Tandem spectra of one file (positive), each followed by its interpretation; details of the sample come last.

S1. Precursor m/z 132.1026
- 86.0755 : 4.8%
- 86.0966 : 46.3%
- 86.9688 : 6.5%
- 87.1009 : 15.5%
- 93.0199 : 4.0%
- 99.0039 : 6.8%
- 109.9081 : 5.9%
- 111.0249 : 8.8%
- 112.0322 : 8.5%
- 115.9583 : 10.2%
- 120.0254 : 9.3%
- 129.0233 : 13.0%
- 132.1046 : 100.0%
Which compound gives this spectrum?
Neutral losses: CH2O2 to 86.0966. RT 510 s.

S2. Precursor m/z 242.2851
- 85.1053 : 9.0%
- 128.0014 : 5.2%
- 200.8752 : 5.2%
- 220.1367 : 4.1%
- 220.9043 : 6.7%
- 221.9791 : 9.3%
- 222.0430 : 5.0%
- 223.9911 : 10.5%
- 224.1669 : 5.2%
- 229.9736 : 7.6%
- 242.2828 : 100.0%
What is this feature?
Best ion formula, uncertain: C16H36N+. RT 538 s.

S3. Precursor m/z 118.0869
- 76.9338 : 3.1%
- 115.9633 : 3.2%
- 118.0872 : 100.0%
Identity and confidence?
Best ion formula, uncertain: C5H12NO2+. This scan alone may not settle the call. RT 539 s.

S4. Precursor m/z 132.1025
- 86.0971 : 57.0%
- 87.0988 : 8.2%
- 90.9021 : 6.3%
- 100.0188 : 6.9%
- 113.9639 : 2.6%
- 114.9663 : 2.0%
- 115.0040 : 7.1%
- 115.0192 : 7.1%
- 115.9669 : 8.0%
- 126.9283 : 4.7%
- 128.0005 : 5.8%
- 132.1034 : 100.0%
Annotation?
Likely formula C6H13NO2 ([M+H]+, ion C6H14NO2+). Class: Carboxylic acids and derivatives. This scan alone may not settle the call. (p = 0.93). RT 542 s.
Annotated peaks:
86.0971: C5H12N+ loss of CH2O2
132.1034: C6H14NO2+ precursor
Structure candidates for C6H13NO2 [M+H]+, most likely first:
Leucine, CC(C)CC(N)C(=O)O 47%
Isoleucine, CCC(C)C(N)C(=O)O 6%
not listed 47%

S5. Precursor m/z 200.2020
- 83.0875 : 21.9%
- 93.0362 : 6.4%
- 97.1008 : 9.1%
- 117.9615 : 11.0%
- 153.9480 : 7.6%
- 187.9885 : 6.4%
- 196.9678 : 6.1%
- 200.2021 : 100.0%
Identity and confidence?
Best ion formula, uncertain: C12H26NO+. This scan alone may not settle the call. RT 542 s.

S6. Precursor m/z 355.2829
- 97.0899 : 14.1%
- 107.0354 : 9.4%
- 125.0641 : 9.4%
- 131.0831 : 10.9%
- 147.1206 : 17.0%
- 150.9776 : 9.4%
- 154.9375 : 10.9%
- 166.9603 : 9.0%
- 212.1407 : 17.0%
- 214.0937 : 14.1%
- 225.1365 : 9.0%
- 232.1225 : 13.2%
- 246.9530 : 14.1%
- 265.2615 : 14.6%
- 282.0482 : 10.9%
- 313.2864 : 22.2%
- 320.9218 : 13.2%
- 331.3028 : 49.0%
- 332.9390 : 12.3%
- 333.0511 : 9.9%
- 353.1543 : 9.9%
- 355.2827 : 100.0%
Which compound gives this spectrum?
Best ion formula, uncertain: C21H39O4+. This scan alone may not settle the call. Some main peaks are unassigned, so the spectrum may be mixed. RT 563 s.

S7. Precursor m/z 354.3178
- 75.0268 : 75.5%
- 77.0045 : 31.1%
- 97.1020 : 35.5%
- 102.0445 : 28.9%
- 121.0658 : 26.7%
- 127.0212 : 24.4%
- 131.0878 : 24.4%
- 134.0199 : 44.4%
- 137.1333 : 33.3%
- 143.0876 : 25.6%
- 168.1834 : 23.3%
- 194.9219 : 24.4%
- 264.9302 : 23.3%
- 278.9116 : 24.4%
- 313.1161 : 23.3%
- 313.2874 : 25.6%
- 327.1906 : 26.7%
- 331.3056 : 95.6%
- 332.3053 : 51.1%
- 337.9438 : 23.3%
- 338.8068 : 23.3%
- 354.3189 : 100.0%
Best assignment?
Not annotated. RT 572 s.

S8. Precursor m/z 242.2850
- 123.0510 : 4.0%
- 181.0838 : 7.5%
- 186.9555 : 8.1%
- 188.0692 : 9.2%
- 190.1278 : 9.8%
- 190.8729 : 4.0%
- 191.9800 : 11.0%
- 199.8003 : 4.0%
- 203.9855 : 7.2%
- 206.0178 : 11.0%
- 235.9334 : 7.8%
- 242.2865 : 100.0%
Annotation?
Best ion formula, uncertain: C16H36N+. RT 573 s.

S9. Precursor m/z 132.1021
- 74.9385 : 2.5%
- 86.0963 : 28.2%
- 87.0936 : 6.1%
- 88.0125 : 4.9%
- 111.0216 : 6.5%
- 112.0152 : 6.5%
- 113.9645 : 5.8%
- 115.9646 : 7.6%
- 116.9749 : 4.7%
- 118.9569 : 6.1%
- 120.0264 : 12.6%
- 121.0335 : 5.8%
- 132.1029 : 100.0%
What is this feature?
Likely formula C6H13NO2 ([M+H]+, ion C6H14NO2+). RT 577 s.

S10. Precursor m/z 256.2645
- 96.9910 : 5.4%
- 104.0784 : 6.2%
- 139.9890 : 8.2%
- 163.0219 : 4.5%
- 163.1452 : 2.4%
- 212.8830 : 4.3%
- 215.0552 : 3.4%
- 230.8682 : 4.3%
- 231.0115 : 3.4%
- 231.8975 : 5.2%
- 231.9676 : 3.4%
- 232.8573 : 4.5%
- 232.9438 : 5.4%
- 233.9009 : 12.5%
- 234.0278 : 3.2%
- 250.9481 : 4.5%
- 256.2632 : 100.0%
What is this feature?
Best ion formula, uncertain: C16H34NO+. This scan alone may not settle the call. RT 587 s.

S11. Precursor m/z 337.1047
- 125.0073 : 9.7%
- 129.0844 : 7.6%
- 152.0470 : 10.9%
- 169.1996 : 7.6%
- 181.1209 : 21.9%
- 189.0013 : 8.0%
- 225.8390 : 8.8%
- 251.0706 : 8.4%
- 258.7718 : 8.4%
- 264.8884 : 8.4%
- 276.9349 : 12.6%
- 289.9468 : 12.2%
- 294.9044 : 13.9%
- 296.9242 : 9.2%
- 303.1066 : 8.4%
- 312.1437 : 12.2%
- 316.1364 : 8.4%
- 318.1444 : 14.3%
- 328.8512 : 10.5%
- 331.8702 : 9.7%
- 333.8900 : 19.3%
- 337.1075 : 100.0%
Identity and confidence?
Best ion formula, uncertain: C18H18NaO5+. RT 592 s.

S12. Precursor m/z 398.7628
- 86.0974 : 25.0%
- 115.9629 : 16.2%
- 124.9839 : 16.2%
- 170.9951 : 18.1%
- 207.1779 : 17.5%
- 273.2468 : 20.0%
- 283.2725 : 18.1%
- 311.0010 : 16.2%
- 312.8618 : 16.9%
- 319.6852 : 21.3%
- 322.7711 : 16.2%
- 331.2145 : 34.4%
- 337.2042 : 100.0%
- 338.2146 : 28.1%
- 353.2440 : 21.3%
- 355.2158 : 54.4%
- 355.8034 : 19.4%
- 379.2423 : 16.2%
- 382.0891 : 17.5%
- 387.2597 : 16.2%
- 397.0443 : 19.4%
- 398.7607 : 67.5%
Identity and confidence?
Unassigned. RT 595 s.

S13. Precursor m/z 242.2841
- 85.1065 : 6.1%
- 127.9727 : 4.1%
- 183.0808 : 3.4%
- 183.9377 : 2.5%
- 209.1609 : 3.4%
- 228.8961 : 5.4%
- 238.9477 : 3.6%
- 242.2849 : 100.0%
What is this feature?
Best ion formula, uncertain: C16H36N+. RT 603 s.

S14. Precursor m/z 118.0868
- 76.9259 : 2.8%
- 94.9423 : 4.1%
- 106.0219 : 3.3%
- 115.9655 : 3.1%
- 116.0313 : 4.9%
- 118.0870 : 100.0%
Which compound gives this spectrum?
Best ion formula, uncertain: C5H12NO2+. RT 603 s.

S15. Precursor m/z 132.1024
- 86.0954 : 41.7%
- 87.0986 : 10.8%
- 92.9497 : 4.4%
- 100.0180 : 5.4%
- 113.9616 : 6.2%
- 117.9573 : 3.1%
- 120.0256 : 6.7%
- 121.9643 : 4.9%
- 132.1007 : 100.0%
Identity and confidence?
Likely formula C6H13NO2 ([M+H]+, ion C6H14NO2+). Class: Carboxylic acids and derivatives. This scan alone may not settle the call. (p = 0.92). RT 608 s.
Annotated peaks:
86.0954: C5H12N+ loss of CH2O2
132.1007: C6H14NO2+ precursor
Structure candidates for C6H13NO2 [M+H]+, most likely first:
Leucine, CC(C)CC(N)C(=O)O 16%
Isoleucine, CCC(C)C(N)C(=O)O 3%
not listed 81%

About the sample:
MS platform: maXis
Run type: blank
Dataset: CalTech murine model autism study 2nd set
